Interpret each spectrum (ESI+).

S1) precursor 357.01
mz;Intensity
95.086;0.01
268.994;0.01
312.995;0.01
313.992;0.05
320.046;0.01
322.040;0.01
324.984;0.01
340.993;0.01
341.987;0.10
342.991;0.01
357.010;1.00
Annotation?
By mass alone: 95.086 C7H11+. No confident formula. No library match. RT = 381 s

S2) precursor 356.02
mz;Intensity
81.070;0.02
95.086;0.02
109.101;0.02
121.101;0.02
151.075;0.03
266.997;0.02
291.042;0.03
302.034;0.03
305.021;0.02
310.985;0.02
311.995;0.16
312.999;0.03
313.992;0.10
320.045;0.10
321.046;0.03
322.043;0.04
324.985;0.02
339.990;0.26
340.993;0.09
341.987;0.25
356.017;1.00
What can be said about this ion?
By mass alone: 109.101 C8H13+, 95.086 C7H11+, 81.070 C6H9+. No confident formula. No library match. RT = 382 s

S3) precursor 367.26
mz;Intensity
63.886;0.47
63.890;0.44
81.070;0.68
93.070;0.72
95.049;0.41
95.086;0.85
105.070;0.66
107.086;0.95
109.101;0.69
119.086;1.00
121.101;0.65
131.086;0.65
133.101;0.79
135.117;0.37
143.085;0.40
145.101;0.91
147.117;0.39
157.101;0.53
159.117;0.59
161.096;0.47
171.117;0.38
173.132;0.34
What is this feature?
By mass alone: 173.132 C13H17+, 171.117 C13H15+, 157.101 C12H13+, 143.085 C11H11+, 131.086 C10H11+, 119.086 C9H11+, 109.101 C8H13+, 107.086 C8H11+, 105.070 C8H9+, 95.086 C7H11+, 95.049 C6H7O+, 93.070 C7H9+, 81.070 C6H9+. No confident formula. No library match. RT = 384 s

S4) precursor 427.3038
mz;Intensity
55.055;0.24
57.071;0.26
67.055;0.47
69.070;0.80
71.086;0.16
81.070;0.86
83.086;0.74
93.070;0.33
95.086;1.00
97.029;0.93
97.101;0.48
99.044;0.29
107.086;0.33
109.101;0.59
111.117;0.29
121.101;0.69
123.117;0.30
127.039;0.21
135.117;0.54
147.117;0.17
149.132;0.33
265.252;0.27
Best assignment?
By mass alone: 127.039 C6H7O3+, 111.117 C8H15+, 109.101 C8H13+, 107.086 C8H11+, 99.044 C5H7O2+, 97.101 C7H13+, 97.029 C5H5O2+, 95.086 C7H11+, 93.070 C7H9+, 83.086 C6H11+, 81.070 C6H9+, 71.086 C5H11+, 69.070 C5H9+, 67.055 C5H7+. No confident formula. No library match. RT = 386 s

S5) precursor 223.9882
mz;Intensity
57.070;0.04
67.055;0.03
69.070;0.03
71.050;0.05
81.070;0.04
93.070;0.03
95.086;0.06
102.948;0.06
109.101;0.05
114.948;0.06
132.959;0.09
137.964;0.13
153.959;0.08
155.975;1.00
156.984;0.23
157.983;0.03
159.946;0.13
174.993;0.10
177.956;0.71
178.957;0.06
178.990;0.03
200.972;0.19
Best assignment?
Likely inorganic or metal-containing ion. RT = 386 s

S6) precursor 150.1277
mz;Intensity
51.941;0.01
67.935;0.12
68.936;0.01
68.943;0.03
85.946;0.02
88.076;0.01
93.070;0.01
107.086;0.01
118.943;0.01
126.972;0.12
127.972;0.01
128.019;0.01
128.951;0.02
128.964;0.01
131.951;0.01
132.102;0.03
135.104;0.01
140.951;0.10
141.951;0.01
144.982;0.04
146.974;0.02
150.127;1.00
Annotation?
By mass alone: 107.086 C8H11+, 93.070 C7H9+. No confident formula. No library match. RT = 387 s

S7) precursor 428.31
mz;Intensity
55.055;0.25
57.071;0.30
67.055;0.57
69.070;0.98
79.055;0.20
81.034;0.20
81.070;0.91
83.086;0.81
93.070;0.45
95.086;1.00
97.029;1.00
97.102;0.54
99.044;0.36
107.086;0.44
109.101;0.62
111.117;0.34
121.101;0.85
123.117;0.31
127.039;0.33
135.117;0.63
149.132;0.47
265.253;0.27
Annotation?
By mass alone: 127.039 C6H7O3+, 111.117 C8H15+, 109.101 C8H13+, 107.086 C8H11+, 99.044 C5H7O2+, 97.102 C7H13+, 97.029 C5H5O2+, 95.086 C7H11+, 93.070 C7H9+, 83.086 C6H11+, 81.070 C6H9+, 81.034 C5H5O+, 79.055 C6H7+, 69.070 C5H9+, 67.055 C5H7+, 57.071 C4H9+, 55.055 C4H7+. No confident formula. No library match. RT = 387 s

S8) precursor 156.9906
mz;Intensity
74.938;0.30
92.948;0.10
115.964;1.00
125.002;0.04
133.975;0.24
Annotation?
Likely inorganic or metal-containing ion. RT = 387 s

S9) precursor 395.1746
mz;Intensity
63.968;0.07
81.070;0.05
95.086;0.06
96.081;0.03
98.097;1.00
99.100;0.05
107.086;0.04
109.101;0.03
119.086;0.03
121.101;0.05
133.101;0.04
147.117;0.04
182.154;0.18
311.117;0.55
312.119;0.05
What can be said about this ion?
By mass alone: 98.097 C6H12N+, 95.086 C7H11+. No confident formula. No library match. RT = 388 s

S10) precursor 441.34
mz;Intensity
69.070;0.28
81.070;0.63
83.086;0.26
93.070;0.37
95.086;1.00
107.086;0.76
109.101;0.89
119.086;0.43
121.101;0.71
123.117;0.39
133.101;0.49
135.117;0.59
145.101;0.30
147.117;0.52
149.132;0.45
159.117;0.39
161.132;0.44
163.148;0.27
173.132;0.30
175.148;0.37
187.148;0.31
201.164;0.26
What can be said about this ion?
By mass alone: 173.132 C13H17+, 163.148 C12H19+, 161.132 C12H17+, 119.086 C9H11+, 109.101 C8H13+, 107.086 C8H11+, 95.086 C7H11+, 93.070 C7H9+, 83.086 C6H11+, 81.070 C6H9+, 69.070 C5H9+. No confident formula. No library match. RT = 388 s

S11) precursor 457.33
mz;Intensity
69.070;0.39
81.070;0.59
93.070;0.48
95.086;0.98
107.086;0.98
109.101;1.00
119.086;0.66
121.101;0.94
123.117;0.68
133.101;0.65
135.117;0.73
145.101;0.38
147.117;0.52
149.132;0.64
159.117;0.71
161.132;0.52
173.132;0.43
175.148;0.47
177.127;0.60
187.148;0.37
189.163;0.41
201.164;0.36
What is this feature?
By mass alone: 173.132 C13H17+, 161.132 C12H17+, 119.086 C9H11+, 109.101 C8H13+, 107.086 C8H11+, 95.086 C7H11+, 93.070 C7H9+, 81.070 C6H9+, 69.070 C5H9+. No confident formula. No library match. RT = 388 s

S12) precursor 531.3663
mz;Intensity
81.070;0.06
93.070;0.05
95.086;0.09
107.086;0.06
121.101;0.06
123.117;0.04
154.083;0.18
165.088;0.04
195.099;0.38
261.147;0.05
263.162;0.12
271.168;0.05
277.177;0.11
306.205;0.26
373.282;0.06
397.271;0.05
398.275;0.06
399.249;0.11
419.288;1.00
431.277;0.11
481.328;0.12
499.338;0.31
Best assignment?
By mass alone: 107.086 C8H11+, 95.086 C7H11+, 93.070 C7H9+, 81.070 C6H9+. No confident formula. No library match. RT = 389 s

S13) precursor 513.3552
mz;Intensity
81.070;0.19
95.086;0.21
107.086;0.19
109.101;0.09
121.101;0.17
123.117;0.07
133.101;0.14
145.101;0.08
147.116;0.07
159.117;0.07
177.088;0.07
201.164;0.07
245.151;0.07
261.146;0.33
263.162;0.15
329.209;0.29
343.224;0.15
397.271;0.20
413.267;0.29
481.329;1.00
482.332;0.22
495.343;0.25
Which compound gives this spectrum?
By mass alone: 109.101 C8H13+, 107.086 C8H11+, 95.086 C7H11+, 81.070 C6H9+. No confident formula. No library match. RT = 389 s

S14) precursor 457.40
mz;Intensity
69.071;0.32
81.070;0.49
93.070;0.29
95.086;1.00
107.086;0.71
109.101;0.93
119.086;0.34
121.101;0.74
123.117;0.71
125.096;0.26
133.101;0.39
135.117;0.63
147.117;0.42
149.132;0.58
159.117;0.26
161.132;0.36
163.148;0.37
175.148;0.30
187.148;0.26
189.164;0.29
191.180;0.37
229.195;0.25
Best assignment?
By mass alone: 163.148 C12H19+, 161.132 C12H17+, 125.096 C8H13O+, 119.086 C9H11+, 109.101 C8H13+, 107.086 C8H11+, 95.086 C7H11+, 93.070 C7H9+, 81.070 C6H9+, 69.071 C5H9+. No confident formula. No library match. RT = 391 s

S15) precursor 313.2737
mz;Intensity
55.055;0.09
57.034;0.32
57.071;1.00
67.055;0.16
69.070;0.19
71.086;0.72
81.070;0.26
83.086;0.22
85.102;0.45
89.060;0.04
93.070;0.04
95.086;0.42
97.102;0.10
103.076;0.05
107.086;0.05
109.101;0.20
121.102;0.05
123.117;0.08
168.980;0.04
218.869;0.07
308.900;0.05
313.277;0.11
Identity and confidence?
By mass alone: 109.101 C8H13+, 97.102 C7H13+, 95.086 C7H11+, 85.102 C6H13+, 83.086 C6H11+, 81.070 C6H9+, 71.086 C5H11+, 69.070 C5H9+, 67.055 C5H7+, 55.055 C4H7+. No confident formula. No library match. RT = 392 s

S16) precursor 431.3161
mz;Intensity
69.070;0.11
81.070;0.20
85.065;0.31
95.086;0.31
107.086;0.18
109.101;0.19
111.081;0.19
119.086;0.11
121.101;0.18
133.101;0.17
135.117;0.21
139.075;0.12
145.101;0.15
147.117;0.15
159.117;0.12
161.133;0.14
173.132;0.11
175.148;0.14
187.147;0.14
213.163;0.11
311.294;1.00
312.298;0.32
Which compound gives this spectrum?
By mass alone: 161.133 C12H17+, 119.086 C9H11+, 111.081 C7H11O+, 109.101 C8H13+, 107.086 C8H11+, 95.086 C7H11+, 85.065 C5H9O+, 81.070 C6H9+, 69.070 C5H9+. No confident formula. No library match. RT = 395 s

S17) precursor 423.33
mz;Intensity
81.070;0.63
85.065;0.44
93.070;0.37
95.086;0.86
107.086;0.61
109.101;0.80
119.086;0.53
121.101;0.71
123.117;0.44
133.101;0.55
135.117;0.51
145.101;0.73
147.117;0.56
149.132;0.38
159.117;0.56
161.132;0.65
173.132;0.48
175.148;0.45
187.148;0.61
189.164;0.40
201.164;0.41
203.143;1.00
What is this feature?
By mass alone: 173.132 C13H17+, 161.132 C12H17+, 119.086 C9H11+, 109.101 C8H13+, 107.086 C8H11+, 95.086 C7H11+, 93.070 C7H9+, 85.065 C5H9O+, 81.070 C6H9+. No confident formula. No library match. RT = 396 s

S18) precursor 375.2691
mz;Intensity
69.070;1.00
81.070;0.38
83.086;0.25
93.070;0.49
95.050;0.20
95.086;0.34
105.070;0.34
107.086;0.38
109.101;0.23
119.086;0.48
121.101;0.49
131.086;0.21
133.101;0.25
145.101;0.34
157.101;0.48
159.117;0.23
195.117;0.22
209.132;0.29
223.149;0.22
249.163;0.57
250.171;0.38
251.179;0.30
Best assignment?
By mass alone: 157.101 C12H13+, 131.086 C10H11+, 119.086 C9H11+, 109.101 C8H13+, 107.086 C8H11+, 105.070 C8H9+, 95.086 C7H11+, 95.050 C6H7O+, 93.070 C7H9+, 83.086 C6H11+, 81.070 C6H9+, 69.070 C5H9+. No confident formula. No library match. RT = 396 s

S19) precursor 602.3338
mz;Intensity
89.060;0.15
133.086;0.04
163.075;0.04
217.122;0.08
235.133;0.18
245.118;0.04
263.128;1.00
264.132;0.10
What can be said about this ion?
By mass alone: 89.060 C4H9O2+. Commonly read as 89.060 (polyethylene glycol unit), though other structures fit. No confident formula. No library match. RT = 399 s

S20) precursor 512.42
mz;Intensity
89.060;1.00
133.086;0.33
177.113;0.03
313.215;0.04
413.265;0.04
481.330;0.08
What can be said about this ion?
By mass alone: 89.060 C4H9O2+. Commonly read as 89.060 (polyethylene glycol unit), though other structures fit. No confident formula. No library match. RT = 399 s

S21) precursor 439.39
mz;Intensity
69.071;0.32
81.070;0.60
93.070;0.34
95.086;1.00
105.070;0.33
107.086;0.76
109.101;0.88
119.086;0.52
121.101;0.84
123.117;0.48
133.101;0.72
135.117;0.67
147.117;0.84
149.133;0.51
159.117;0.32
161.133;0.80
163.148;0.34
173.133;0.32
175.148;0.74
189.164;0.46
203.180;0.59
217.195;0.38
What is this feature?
By mass alone: 173.133 C13H17+, 163.148 C12H19+, 161.133 C12H17+, 119.086 C9H11+, 109.101 C8H13+, 107.086 C8H11+, 105.070 C8H9+, 95.086 C7H11+, 93.070 C7H9+, 81.070 C6H9+. No confident formula. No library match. RT = 400 s

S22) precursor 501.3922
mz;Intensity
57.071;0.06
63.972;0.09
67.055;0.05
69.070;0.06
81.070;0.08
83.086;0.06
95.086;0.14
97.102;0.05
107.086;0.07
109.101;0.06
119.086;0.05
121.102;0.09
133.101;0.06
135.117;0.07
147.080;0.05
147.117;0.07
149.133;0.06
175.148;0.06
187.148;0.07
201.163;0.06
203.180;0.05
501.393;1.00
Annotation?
By mass alone: 119.086 C9H11+, 109.101 C8H13+, 107.086 C8H11+, 97.102 C7H13+, 95.086 C7H11+, 83.086 C6H11+, 81.070 C6H9+, 69.070 C5H9+, 67.055 C5H7+. No confident formula. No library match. RT = 400 s

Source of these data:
Organism: Euphorbiaceae
Mass spectrometer: Q-Exactive Plus
Preparation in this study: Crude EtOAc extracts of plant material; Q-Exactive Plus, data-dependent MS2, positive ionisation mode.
Run details: method: Q-Exactive Plus, ddMS2, positive mode; material: plant crude extract; setting: New Caledonia; extract: ethyl acetate
Title: New Caledonian Euphorbiaceae part1
